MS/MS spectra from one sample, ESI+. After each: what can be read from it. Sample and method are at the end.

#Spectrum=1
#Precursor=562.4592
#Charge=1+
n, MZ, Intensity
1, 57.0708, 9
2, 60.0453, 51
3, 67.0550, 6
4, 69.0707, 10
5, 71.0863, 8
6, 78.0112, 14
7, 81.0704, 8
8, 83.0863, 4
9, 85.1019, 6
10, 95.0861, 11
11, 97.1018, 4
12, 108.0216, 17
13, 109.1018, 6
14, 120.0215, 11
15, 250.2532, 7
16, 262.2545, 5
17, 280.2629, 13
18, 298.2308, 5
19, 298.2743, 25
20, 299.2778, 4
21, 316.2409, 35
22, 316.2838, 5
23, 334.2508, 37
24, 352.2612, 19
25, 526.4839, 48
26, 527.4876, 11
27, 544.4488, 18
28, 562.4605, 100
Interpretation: Losses from the precursor: H2O to 544.4488, HCl to 526.4839. Fragments with one fitting formula: 109.1018 C8H13+, 97.1018 C7H13+, 95.0861 C7H11+, 85.1019 C6H13+, 83.0863 C6H11+, 81.0704 C6H9+, 71.0863 C5H11+, 69.0707 C5H9+, 67.0550 C5H7+, 60.0453 C2H6NO+, 57.0708 C4H9+. RT = 437 s

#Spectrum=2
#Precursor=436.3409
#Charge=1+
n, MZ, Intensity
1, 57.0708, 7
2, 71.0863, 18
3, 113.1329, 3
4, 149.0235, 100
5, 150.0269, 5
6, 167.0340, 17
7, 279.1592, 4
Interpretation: Likely formula C26H42O4 ([M+NH4]+, ion C26H46NO4+). Likely class: Benzene and substituted derivatives. Confidence 0.93. RT = 438 s.
Ranked candidates for C26H42O4 [M+NH4]+: Dinonyl phthalate, CCCCCCCCCOC(=O)c1ccccc1C(=O)OCCCCCCCCC, p=11%; Octyl decyl phthalate, CCCCCCCCCCOC(=O)c1ccccc1C(=O)OCCCCCCCC, p=5%; 1-O-heptyl 2-O-undecyl benzene-1,2-dicarboxylate, CCCCCCCCCCCOC(=O)c1ccccc1C(=O)OCCCCCCC, p=4%; bis(2-ethylheptyl) benzene-1,2-dicarboxylate, CCCCCC(CC)COC(=O)c1ccccc1C(=O)OCC(CC)CCCCC, p=3%; other, p=77%
Assigned peaks: 57.0708 = C4H9+; 71.0863 = C5H11+; 149.0235 = C8H5O3+; 167.0340 = C8H7O4+; 279.1592 = C16H23O4+

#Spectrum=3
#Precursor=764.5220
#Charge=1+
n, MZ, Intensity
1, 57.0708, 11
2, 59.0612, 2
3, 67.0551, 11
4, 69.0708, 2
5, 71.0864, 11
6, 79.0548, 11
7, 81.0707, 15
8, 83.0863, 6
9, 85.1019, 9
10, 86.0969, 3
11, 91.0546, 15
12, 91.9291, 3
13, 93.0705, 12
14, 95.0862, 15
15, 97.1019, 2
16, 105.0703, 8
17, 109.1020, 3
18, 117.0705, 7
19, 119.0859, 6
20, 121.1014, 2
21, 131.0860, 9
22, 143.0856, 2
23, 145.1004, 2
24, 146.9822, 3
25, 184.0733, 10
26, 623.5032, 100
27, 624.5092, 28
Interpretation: Composition C43H75NO8P+; not identified further. RT = 439 s

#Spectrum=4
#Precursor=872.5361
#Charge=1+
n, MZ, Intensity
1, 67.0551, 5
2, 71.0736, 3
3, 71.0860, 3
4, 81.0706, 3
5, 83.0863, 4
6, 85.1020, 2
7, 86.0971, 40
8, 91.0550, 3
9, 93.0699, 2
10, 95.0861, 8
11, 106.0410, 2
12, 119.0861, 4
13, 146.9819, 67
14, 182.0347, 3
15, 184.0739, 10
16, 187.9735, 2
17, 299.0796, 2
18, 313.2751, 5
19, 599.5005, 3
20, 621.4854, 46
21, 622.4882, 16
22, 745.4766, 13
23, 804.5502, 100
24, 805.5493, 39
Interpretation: Fragments with one fitting formula: 95.0861 C7H11+, 86.0971 C5H12N+, 67.0551 C5H7+. RT = 440 s

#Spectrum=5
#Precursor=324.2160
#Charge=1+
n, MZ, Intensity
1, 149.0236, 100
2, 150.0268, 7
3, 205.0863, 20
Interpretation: [M+NH4]+ of C18H26O4; a weak lead is 2-O-(3-methylbutyl) 1-O-pentyl benzene-1,2-dicarboxylate, CCCCCOC(=O)c1ccccc1C(=O)OCCC(C)C or something close to it. Likely class: Benzene and substituted derivatives. Confidence 0.51. RT = 442 s.
Assigned peaks: 149.0236 = C8H5O3+

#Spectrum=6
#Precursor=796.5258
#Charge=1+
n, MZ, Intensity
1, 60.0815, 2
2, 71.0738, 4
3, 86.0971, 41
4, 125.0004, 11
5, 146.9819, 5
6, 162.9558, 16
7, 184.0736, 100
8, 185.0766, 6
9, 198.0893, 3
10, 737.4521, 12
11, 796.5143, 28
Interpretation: A weak lead: PC 34:2, C42H80NO8P, [M+K]+. This ion alone may not settle the call. Confidence 0.53. RT = 443 s.
Assigned peaks: 86.0971 = C5H12N+; 162.9558 = C2H5KO4P+; 737.4521 = C39H71KO8P+

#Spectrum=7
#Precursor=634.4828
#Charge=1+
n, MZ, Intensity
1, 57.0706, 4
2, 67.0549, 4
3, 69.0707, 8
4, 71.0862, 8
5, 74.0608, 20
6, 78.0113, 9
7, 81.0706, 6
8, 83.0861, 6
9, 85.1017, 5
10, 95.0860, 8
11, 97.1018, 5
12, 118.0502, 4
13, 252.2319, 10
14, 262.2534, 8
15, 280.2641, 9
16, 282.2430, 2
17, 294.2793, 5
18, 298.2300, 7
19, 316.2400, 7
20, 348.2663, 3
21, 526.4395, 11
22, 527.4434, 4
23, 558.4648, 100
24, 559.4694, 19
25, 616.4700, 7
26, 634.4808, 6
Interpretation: Tentative formulas, best first: C41H64NO4+ (score 0.71, explains 89%). If C41H64NO4+: peaks explained: 294.2793 C19H36NO+, 280.2641 C18H34NO+, 262.2534 C18H32N+, 252.2319 C16H30NO+, 118.0502 C4H8NO3+, 97.1018 C7H13+, 95.0860 C7H11+, 85.1017 C6H13+, 83.0861 C6H11+, 81.0706 C6H9+, 74.0608 C3H8NO+, 71.0862 C5H11+, 69.0707 C5H9+, 67.0549 C5H7+, 57.0706 C4H9+. RT = 448 s

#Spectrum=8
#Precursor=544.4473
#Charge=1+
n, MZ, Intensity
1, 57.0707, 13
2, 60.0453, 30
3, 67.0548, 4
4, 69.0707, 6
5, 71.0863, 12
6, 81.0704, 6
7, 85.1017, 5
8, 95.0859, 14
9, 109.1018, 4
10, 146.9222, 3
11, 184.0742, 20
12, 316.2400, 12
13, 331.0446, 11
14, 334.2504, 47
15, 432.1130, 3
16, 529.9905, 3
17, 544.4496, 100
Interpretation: Tentative formulas, best first: C31H63NO4P+ (score 0.73, explains 83%). The first would be C31H62NO4P as [M+H]+. If C31H63NO4P+: main product ions: 334.2504 C17H37NO3P+, 184.0742 C5H15NO4P+, 109.1018 C8H13+, 95.0859 C7H11+, 85.1017 C6H13+, 81.0704 C6H9+, 71.0863 C5H11+, 69.0707 C5H9+, 67.0548 C5H7+, 60.0453 C2H6NO+, 57.0707 C4H9+. RT = 448 s

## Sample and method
Organism or sample type: Homo sapiens
Extract: chloroform/methanol (2:1)
Material: plasma
Dataset: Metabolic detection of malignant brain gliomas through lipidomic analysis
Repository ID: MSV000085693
